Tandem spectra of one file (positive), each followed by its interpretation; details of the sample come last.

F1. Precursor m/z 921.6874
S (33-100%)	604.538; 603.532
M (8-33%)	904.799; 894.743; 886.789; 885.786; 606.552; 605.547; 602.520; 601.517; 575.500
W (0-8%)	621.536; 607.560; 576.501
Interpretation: Best ion formula, uncertain: C59H94NaO6+. Elutes at 9.7 min.

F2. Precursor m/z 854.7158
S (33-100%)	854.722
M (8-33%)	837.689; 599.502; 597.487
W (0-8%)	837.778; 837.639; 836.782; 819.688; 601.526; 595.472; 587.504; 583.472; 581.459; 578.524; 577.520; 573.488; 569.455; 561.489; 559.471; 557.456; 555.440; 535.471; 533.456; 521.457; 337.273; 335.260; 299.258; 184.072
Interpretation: Losses from the precursor: NH3 to 837.689. Composition C54H96NO6+; not identified further. Estimated probability 0.98. Elutes at 9.8 min.

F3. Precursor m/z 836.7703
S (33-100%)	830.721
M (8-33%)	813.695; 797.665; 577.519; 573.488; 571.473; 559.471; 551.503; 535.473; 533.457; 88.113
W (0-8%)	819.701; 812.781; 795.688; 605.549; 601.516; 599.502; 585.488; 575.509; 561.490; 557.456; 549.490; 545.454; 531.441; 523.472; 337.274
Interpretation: Assigned ions: 577.519 C37H69O4+, 535.473 C34H63O4+. Best ion formula, uncertain: C52H102NO6+. Elutes at 9.9 min.

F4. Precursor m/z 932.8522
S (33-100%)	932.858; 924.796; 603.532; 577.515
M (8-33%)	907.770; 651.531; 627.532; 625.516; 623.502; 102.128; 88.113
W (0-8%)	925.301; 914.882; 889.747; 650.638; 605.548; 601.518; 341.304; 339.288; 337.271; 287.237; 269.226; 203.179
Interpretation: Fragments with one fitting formula: 102.128 C6H16N+, 88.113 C5H14N+. Elutes at 10.5 min.

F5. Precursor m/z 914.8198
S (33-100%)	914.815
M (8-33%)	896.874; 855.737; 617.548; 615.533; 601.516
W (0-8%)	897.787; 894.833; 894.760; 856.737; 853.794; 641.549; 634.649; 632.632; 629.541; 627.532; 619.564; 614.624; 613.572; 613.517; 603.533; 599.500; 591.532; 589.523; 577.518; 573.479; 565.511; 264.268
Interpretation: Fragment formulas: 897.787 C58H105O6+, 627.532 C41H71O4+, 617.548 C40H73O4+, 615.533 C40H71O4+, 601.516 C39H69O4+, 591.532 C38H71O4+. Composition C58H108NO6+; not identified further. Likely class: Glycerolipids. Estimated probability 0.99. Elutes at 10.6 min.

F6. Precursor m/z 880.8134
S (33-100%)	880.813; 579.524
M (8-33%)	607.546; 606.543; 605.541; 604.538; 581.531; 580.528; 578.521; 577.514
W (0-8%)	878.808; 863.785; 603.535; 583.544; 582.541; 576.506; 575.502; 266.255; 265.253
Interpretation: Best ion formula, uncertain: C55H108NO6+. The selected precursor is its M+2 isotope peak. Estimated probability 0.65. Elutes at 10.7 min.

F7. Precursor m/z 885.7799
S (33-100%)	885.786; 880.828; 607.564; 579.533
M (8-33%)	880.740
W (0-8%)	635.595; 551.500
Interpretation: Composition C55H106NaO6+; not identified further. Likely class: Glycerolipids. Estimated probability 0.93. Elutes at 11.1 min.

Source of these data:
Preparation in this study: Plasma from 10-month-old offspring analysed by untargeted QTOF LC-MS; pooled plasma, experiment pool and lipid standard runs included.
Run type: pooled QC
Data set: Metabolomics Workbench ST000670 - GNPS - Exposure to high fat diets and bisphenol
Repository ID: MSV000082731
